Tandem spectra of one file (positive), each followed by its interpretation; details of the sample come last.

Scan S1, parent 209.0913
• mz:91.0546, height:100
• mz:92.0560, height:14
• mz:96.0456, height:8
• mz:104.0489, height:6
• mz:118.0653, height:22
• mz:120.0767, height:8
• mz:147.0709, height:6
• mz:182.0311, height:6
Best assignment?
Ion C10H13N2O3+, likely [M+H]+ of C10H12N2O3; structure open. Confidence 0.85. Elutes at 155 s.
Possible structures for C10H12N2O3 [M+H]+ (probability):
  benzyl N-(2-amino-2-oxoethyl)carbamate, NC(=O)CNC(=O)OCc1ccccc1, p=0.43
  other, p=0.57
Peaks:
  91.0546: C7H7+
  104.0489: C7H6N+
  118.0653: C8H8N+

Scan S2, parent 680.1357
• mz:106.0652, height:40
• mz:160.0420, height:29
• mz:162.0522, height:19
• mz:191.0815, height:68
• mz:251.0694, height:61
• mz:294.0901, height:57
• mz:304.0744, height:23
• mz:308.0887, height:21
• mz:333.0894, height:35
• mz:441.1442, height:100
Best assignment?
Small ions: 106.0652 C7H8N+. No formula scored well. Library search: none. Elutes at 194 s.

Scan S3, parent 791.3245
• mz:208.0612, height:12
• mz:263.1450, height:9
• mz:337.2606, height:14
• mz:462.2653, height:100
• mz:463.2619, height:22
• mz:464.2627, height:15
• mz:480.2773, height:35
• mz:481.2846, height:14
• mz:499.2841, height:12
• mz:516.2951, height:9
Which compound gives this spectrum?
No formula scored well. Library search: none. Elutes at 276 s.

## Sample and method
Species: Mus musculus
Mass spectrometer: maXis
Study design: Mouse fecal samples were collected longitudinally before and after antibiotic treatment, with mice gavaged with different bile acids. The design follows each mouse over time: pre-antibiotic, during treatment, and recovery.
Preparation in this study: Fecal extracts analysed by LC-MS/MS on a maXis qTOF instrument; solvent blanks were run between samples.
Sample: time: week 2, t=0; method: maXis qTOF, LC-MS/MS; material: feces; treatment: antibiotics (ampicillin, vancomycin, neomycin, metronidazole) and bile acid gavage
Study: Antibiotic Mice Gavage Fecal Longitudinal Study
